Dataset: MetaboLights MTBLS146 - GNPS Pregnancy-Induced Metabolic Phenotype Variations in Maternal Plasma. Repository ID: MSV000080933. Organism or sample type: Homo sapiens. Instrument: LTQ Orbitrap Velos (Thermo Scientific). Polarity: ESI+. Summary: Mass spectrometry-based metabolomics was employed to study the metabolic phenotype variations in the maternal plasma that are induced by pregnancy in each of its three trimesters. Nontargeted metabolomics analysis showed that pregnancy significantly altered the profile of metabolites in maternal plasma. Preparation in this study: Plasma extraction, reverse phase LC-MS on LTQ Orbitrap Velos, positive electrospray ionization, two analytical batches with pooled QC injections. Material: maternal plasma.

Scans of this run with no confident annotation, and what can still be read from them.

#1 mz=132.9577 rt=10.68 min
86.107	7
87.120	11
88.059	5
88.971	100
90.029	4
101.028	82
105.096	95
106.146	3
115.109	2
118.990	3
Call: Reads as inorganic or metal-containing ion. This scan alone may not settle the call. Confidence 0.72.

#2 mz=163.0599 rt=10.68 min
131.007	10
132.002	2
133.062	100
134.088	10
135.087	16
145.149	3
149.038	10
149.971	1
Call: Ion formula probably C6H11O5+. This scan alone may not settle the call. Much of the strong signal is not assigned to this ion.

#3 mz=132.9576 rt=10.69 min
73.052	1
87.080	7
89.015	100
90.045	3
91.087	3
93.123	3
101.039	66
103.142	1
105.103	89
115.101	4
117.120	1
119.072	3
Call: Reads as inorganic or metal-containing ion. This scan alone may not settle the call. Confidence 0.70.

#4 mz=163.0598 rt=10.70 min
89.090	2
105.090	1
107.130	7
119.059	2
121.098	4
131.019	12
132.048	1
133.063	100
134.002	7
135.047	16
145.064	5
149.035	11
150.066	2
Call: Ion formula probably C6H11O5+. This scan alone may not settle the call. Much of the strong signal is not assigned to this ion.

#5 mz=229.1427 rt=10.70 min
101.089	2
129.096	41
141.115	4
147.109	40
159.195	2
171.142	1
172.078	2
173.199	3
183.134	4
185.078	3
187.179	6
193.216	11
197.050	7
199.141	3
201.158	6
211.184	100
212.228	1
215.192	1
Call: Ion formula probably C12H21O4+. This scan alone may not settle the call. Much of the strong signal is not assigned to this ion.

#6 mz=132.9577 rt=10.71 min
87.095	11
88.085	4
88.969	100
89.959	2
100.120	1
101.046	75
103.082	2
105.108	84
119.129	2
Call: Reads as inorganic or metal-containing ion. This scan alone may not settle the call. Confidence 0.76.

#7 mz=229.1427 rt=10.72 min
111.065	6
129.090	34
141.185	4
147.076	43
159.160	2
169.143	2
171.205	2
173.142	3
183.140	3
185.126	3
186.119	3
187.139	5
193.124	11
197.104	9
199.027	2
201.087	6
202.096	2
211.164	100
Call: Ion formula probably C12H21O4+. This scan alone may not settle the call. Much of the strong signal is not assigned to this ion.

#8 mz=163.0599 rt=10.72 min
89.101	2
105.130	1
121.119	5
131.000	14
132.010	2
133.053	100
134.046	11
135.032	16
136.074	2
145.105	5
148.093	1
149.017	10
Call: Ion formula probably C6H11O5+. This scan alone may not settle the call.

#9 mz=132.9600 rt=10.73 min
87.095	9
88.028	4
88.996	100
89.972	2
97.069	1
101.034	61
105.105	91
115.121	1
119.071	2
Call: Reads as inorganic or metal-containing ion. This scan alone may not settle the call. Confidence 0.78.

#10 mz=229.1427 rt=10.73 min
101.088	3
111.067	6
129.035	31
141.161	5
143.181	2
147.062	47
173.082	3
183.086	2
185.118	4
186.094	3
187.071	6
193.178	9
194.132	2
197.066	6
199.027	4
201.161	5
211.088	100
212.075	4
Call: The ion is C12H21O4+. This scan alone may not settle the call. Much of the strong signal is not assigned to this ion.

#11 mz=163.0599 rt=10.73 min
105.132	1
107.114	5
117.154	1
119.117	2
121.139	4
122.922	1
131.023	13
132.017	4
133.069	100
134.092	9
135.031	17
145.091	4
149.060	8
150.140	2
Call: Ion formula probably C6H11O5+. This scan alone may not settle the call. Much of the strong signal is not assigned to this ion.

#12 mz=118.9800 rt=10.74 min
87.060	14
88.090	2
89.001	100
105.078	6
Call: Reads as inorganic or metal-containing ion. This scan alone may not settle the call. Confidence 0.78.

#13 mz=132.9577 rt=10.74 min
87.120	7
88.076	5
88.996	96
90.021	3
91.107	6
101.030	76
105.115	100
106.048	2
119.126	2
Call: Reads as inorganic or metal-containing ion. This scan alone may not settle the call. Confidence 0.73.

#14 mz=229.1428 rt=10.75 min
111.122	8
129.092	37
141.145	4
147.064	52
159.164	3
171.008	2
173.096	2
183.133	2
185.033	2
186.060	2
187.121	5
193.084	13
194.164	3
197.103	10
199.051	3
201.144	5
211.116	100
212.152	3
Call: The ion is C12H21O4+. This scan alone may not settle the call. Much of the strong signal is not assigned to this ion.

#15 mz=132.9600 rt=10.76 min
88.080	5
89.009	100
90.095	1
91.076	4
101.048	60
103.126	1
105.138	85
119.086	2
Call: Reads as inorganic or metal-containing ion. This scan alone may not settle the call. Confidence 0.78.

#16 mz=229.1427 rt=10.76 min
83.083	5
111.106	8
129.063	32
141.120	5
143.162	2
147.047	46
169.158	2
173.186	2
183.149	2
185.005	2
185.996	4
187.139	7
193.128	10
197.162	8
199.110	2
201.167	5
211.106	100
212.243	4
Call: Ion formula probably C12H21O4+. This scan alone may not settle the call. Much of the strong signal is not assigned to this ion.

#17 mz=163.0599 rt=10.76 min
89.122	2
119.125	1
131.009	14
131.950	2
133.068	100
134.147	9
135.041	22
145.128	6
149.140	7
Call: Ion formula probably C6H11O5+. This scan alone may not settle the call. Much of the strong signal is not assigned to this ion.

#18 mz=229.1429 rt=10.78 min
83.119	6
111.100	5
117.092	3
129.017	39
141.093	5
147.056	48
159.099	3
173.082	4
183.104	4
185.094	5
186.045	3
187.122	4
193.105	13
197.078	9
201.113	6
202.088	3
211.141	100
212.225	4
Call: Ion formula probably C12H21O4+. This scan alone may not settle the call. Much of the strong signal is not assigned to this ion.

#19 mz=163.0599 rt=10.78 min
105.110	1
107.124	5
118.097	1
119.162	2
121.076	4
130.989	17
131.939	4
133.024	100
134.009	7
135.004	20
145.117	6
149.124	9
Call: Ion formula probably C6H11O5+. This scan alone may not settle the call. Much of the strong signal is not assigned to this ion.

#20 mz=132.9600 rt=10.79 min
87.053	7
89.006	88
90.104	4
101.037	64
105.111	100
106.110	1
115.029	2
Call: Reads as inorganic or metal-containing ion. This scan alone may not settle the call. Confidence 0.78.

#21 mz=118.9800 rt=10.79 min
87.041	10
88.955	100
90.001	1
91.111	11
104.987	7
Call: Reads as inorganic or metal-containing ion. This scan alone may not settle the call. Confidence 0.78.

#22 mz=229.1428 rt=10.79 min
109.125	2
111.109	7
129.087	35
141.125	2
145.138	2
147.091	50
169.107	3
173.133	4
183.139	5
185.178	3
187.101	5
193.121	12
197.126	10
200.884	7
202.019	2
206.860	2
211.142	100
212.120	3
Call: Ion formula probably C12H21O4+. This scan alone may not settle the call. Much of the strong signal is not assigned to this ion.

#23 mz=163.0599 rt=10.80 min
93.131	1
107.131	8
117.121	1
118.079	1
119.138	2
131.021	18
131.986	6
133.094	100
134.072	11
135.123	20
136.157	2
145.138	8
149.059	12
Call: Ion formula probably C6H11O5+. This scan alone may not settle the call. Much of the strong signal is not assigned to this ion.

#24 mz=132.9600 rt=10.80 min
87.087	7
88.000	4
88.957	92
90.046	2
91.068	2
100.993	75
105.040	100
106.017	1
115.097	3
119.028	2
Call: Reads as inorganic or metal-containing ion. This scan alone may not settle the call. Confidence 0.78.

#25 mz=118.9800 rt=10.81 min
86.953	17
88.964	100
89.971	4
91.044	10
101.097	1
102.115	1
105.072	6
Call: Reads as inorganic or metal-containing ion. This scan alone may not settle the call. Confidence 0.78.
